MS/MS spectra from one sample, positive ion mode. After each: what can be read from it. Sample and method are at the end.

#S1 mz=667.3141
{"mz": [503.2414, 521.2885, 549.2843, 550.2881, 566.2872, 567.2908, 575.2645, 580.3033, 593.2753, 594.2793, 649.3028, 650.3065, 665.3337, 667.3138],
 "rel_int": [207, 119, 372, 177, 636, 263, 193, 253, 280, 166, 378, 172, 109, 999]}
C38H43N4O7+; most likely C38H42N4O7 as [M+H]+. No structure assigned. Retention time: 338 s.

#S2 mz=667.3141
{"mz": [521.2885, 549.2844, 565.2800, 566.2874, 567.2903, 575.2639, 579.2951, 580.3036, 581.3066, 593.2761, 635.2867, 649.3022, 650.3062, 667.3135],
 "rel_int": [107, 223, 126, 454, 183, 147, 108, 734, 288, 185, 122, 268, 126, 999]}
Best ion formula, uncertain: C38H43N4O7+. Retention time: 340 s.

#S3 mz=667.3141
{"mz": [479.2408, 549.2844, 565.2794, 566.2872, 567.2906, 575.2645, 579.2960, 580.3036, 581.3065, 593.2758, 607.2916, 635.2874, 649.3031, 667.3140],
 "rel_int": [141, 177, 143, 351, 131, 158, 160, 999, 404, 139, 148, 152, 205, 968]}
Best ion formula, uncertain: C38H43N4O7+. (p = 0.51). Retention time: 341 s.
Chance of each structure for C38H42N4O7 [M+H]+: C=Cc1c2[nH]c(c1C)C=C1N=C(C(=C(O)C(=O)OC)C3=NC(=CC4=NC(=C2)C(C)=C4CC)C(C)=C3C(=O)OC)C(CCC(=O)OCC)C1C, p=8% | COC(=O)CCC1=C(C)C2=NC1=CC1=NC(=Cc3[nH]c(c(=C(C)O)c3C)=CC3=NC(=C2)C(CCC(=O)OC)=C3C)C(C)=C1CCC(=O)OC, p=4% | none of these, p=88%
Fragment ions: 479.2408 C27H33N3O5+• | 565.2794 C34H37N4O4+ | 575.2645 C35H35N4O4+ (C3H8O3 lost) | 579.2960 C35H39N4O4+ (C3H4O3 lost) | 593.2758 C35H37N4O5+ (C3H6O2 lost) | 607.2916 C36H39N4O5+ (C2H4O2 lost) | 635.2874 C37H39N4O6+ (CH4O lost) | 649.3031 C38H41N4O6+ (H2O lost) | 667.3140 precursor

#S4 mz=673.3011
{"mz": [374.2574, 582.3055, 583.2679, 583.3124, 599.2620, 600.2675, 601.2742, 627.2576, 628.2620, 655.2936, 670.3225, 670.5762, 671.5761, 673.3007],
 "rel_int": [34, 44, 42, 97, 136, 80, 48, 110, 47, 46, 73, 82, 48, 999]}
C38H42N4NaO6+; most likely C38H42N4O6 as [M+Na]+. No structure assigned. Retention time: 346 s.

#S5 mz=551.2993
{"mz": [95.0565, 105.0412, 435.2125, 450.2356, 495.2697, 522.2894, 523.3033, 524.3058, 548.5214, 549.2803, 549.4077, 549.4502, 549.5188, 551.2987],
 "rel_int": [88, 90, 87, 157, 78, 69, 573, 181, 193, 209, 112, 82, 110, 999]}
Best ion formula, uncertain: C31H44NaO7+. Retention time: 368 s.

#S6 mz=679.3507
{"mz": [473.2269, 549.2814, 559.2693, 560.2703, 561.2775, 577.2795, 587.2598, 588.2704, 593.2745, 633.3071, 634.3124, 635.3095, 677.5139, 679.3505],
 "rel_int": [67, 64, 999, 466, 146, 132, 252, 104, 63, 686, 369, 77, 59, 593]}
Best ion formula, uncertain: C40H47N4O6+. (p = 0.58). Retention time: 381 s.
Fragment ions: 473.2269 C37H29+ | 559.2693 C35H35N4O3+ | 561.2775 C39H35N3O+• | 577.2795 C35H37N4O4+ | 593.2745 C35H37N4O5+ (C5H10O lost) | 633.3071 C38H41N4O5+ (C2H6O lost) | 679.3505 precursor

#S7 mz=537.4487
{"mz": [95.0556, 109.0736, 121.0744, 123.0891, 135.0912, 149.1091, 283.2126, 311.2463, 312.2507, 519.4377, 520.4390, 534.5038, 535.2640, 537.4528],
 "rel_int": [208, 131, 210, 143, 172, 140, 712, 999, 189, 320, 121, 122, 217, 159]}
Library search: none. Formula: undetermined. Mass differences fit H2O to 519.4377. Small ions: 135.0912 C8H11N2+. Retention time: 382 s.

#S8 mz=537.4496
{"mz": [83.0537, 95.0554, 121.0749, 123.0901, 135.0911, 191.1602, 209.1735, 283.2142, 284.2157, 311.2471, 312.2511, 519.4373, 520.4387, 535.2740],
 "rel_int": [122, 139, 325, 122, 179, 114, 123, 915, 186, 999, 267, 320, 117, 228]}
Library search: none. Formula: undetermined. Mass differences fit H2O to 519.4373. Small ions: 135.0911 C8H11N2+. Retention time: 384 s.

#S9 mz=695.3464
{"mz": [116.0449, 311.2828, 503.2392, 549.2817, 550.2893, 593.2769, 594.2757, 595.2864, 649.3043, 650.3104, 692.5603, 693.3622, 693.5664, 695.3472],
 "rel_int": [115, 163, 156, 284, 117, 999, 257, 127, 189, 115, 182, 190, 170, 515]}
Best ion formula, uncertain: C40H47N4O7+. This scan alone may not settle the call. (p = 0.72). Retention time: 386 s.
Fragment ions: 116.0449 C3H6N3O2+ | 549.2817 C31H39N3O6+• | 550.2893 C31H40N3O6+ | 593.2769 C35H37N4O5+ | 594.2757 C39H36N3O3+ | 695.3472 precursor

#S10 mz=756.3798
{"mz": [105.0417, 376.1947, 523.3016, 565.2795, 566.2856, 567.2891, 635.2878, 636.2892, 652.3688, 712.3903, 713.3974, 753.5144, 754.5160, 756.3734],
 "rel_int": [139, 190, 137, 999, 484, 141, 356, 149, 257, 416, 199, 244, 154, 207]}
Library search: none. Formula: undetermined. Mass differences fit CO2 to 712.3903. Retention time: 392 s.

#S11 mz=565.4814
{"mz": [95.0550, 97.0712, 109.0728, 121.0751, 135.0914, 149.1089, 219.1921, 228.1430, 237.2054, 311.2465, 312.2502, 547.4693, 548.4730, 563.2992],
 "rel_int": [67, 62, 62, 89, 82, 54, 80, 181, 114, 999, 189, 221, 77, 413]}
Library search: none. Formula: undetermined. Mass differences fit H2O to 547.4693. Small ions: 135.0914 C8H11N2+. Retention time: 408 s.

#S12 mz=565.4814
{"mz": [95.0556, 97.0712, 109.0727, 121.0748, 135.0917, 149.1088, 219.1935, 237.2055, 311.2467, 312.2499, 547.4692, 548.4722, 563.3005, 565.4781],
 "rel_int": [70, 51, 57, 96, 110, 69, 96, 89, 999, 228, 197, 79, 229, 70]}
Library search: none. Formula: undetermined. Mass differences fit H2O to 547.4692. Small ions: 135.0917 C8H11N2+. Retention time: 410 s.

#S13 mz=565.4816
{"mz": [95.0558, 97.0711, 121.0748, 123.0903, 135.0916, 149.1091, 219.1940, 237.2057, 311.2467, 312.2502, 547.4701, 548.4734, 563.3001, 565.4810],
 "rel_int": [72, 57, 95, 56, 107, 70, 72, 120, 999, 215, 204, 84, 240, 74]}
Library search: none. Formula: undetermined. Mass differences fit H2O to 547.4701. Small ions: 135.0916 C8H11N2+. Retention time: 411 s.

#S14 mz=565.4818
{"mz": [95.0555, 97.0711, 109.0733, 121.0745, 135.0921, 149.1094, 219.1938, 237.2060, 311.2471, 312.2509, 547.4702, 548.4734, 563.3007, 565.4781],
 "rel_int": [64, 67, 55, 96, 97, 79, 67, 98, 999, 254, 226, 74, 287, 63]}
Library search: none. Formula: undetermined. Mass differences fit H2O to 547.4702. Small ions: 135.0921 C8H11N2+. Retention time: 414 s.

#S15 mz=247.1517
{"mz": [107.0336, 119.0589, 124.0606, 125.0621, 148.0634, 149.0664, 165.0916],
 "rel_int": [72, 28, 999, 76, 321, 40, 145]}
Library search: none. Formula: undetermined. Small ions: 107.0336 C3H7O4+. Retention time: 429 s.

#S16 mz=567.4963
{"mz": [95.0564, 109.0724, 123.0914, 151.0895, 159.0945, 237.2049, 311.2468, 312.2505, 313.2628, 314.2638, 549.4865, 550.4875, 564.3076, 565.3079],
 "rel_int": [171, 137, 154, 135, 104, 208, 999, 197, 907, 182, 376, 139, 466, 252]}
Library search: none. Formula: undetermined. Small ions: 123.0914 C7H11N2+. Retention time: 439 s.

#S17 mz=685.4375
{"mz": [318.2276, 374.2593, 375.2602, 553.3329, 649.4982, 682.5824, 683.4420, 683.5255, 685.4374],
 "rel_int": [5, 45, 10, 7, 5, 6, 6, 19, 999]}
The ion is C42H63NaO4P+. This ion alone may not settle the call. Retention time: 472 s.

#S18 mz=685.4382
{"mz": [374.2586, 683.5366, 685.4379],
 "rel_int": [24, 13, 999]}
[M+Na]+ of C42H63O4P; best candidate, uncertain: Tris(2,4-di-tert-butylphenyl)phosphate, CC(C)(C)c1ccc(OP(=O)(Oc2ccc(C(C)(C)C)cc2C(C)(C)C)Oc2ccc(C(C)(C)C)cc2C(C)(C)C)c(C(C)(C)C)c1. This ion alone may not settle the call. (p = 0.67). Retention time: 473 s.

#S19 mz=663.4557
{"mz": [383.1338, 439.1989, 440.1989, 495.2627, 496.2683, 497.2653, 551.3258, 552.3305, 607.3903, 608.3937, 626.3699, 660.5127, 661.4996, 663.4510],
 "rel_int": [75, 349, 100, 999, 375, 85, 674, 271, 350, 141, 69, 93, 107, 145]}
The ion is C42H64O4P+. This scan alone may not settle the call. Retention time: 474 s.

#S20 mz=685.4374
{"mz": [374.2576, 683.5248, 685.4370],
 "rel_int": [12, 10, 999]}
[M+Na]+ of C42H63O4P; best candidate, uncertain: Tris(2,4-di-tert-butylphenyl)phosphate, CC(C)(C)c1ccc(OP(=O)(Oc2ccc(C(C)(C)C)cc2C(C)(C)C)Oc2ccc(C(C)(C)C)cc2C(C)(C)C)c(C(C)(C)C)c1. This ion alone may not settle the call. (p = 0.55). Retention time: 476 s.

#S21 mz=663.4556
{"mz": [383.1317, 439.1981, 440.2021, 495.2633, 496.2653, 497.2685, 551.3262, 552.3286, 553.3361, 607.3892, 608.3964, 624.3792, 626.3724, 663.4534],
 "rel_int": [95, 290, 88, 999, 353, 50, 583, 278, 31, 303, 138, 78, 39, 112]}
The ion is C42H64O4P+. This scan alone may not settle the call. Retention time: 480 s.

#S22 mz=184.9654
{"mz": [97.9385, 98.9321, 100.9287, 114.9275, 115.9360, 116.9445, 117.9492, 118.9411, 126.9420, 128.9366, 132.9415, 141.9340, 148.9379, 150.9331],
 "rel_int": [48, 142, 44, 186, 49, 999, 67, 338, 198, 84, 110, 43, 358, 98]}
Reads as inorganic or metal-containing ion. (p = 0.80). Retention time: 581 s.

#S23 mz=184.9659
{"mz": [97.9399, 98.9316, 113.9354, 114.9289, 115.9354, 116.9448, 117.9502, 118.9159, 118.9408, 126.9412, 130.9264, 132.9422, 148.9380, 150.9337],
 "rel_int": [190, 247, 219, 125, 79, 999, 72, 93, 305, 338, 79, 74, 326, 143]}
Reads as inorganic or metal-containing ion. (p = 0.80). Retention time: 590 s.

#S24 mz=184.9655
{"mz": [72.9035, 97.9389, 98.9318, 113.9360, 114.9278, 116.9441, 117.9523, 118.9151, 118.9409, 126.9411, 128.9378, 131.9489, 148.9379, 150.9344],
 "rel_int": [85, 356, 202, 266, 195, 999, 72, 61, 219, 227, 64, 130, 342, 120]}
Reads as inorganic or metal-containing ion. (p = 0.80). Retention time: 592 s.

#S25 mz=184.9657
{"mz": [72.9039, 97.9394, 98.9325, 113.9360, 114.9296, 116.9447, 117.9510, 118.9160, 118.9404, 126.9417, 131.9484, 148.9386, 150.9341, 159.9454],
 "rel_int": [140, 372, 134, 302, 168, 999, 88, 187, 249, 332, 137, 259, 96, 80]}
Reads as inorganic or metal-containing ion. (p = 0.80). Retention time: 595 s.

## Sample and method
Source: Moorena bouillonii
MS platform: impact HD
Setting: Lakshadweep Islands
Latitude and longitude as deposited: 10.57 N, 72.63 E
Shrimp association: shrimp
Extract: dichloromethane-methanol (2:1)
Material: cyanobacterial biomass
Dataset: Moorena bouillonii extracts
